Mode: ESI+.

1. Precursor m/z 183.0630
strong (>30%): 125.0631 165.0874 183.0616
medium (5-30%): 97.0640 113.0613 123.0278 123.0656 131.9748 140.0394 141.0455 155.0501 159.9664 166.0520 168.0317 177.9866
Ion formula C7H12NaO4+; adduct and structure open. This ion alone may not settle the call. tR 126 s.

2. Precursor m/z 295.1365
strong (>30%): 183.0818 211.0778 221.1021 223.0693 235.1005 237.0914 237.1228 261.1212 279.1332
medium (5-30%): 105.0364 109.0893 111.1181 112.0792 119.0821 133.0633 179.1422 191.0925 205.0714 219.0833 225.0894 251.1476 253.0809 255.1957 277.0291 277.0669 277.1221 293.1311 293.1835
Precursor loses CO2 to 251.1476. By mass alone: 111.1181 C8H15+. No confident formula. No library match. tR 169 s.

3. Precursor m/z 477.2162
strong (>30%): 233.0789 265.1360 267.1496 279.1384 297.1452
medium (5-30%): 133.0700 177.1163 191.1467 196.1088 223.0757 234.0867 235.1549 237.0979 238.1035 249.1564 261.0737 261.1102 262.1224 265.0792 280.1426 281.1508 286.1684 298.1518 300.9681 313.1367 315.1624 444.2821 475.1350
Tentative composition C25H33O9+. A better scan would help confirm this. Much of the strong signal is not assigned to this ion. tR 203 s.

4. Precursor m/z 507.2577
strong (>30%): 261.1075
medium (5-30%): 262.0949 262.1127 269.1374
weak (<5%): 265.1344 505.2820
No confident formula. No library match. tR 292 s.

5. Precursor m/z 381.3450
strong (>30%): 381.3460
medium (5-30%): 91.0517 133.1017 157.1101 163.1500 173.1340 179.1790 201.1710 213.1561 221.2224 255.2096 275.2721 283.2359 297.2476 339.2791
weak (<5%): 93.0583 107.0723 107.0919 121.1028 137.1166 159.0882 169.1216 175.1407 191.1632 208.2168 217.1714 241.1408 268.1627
By mass alone: 163.1500 C12H19+, 133.1017 C10H13+, 121.1028 C9H13+. Candidate ion formulas, none certain: C23H45N2O2+ (score 0.27, explains 65%). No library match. tR 488 s.

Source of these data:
Organism or sample type: Homo sapiens
Instrument: maXis
Treatment: decomposition of donor body outdoors
Method: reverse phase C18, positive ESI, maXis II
Extract: 80% methanol
Material: skin swab
Clinical group: deceased
Data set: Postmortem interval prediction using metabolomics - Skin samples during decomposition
